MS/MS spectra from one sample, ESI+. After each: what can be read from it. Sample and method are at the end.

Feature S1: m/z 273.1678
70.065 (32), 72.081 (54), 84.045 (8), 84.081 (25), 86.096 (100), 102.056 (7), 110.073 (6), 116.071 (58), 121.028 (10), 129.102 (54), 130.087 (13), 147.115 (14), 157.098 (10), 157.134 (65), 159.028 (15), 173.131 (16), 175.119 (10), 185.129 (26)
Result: By mass alone: 86.096 C5H12N+, 84.081 C5H10N+, 84.045 C4H6NO+, 72.081 C4H10N+, 70.065 C4H8N+. Often a marker: 86.096 (leucine or isoleucine immonium), 84.081 (lysine or pipecolate immonium), 70.065 (proline immonium); isomers are possible. RT 0.7 min.

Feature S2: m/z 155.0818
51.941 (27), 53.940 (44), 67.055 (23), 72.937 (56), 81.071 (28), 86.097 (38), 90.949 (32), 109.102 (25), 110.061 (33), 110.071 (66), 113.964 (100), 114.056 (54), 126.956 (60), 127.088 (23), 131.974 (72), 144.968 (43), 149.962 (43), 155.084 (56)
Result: Losses from the precursor: CO to 127.088, CH3NO to 110.061. By mass alone: 110.061 C6H8NO+, 86.097 C5H12N+, 81.071 C6H9+, 67.055 C5H7+. Often a marker: 86.097 (leucine or isoleucine immonium); isomers are possible. RT 1.3 min.

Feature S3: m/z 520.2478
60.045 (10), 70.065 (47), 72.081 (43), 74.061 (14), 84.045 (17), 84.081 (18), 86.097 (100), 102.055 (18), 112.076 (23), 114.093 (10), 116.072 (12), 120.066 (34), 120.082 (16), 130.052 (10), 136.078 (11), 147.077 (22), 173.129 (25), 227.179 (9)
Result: By mass alone: 120.066 C4H10NO3+, 102.055 C4H8NO2+, 86.097 C5H12N+, 84.081 C5H10N+, 84.045 C4H6NO+, 74.061 C3H8NO+, 72.081 C4H10N+, 70.065 C4H8N+, 60.045 C2H6NO+. Often a marker: 86.097 (leucine or isoleucine immonium), 84.081 (lysine or pipecolate immonium), 84.045 (glutamate or glutamine fragment); isomers are possible. RT 2.1 min.

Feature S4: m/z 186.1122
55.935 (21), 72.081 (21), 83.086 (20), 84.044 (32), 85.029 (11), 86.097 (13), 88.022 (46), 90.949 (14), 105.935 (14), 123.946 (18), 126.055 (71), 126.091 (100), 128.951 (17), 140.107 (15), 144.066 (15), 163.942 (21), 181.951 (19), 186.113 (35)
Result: Likely formula C9H15NO3 ([M+H]+, ion C9H16NO3+). Confidence 0.81. RT 2.3 min.
Peak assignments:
  72.081 = C4H10N+ (C5H6O3 lost)
  83.086 = C6H11+ (C3H5NO3 lost)
  84.044 = C4H6NO+ (C5H10O2 lost)
  85.029 = C4H5O2+ (C5H11NO lost)
  86.097 = C5H12N+ (C4H4O3 lost)
  126.055 = C6H8NO2+ (C3H8O lost)
  126.091 = C7H12NO+ (C2H4O2 lost)
  140.107 = C8H14NO+ (CH2O2 lost)
  144.066 = C6H10NO3+ (C3H6 lost)
  186.113 = precursor

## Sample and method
Organism or sample type: Mus musculus
Acquired on: Q-Exactive
Preparation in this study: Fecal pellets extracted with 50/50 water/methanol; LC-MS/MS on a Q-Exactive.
Latitude and longitude as deposited: 32.84 N, 117.26 W
Dose: 8 weeks
Time: collection 16
Material: feces
Medium: high-fat diet
Genotype: LDLR knockout
Extract: 50/50 water/methanol
Treatment: room air control
Setting: On counter
Cage: 3
Project: Mouse Fecal Metabolites
Tags: Mouse, Fecal, Feces
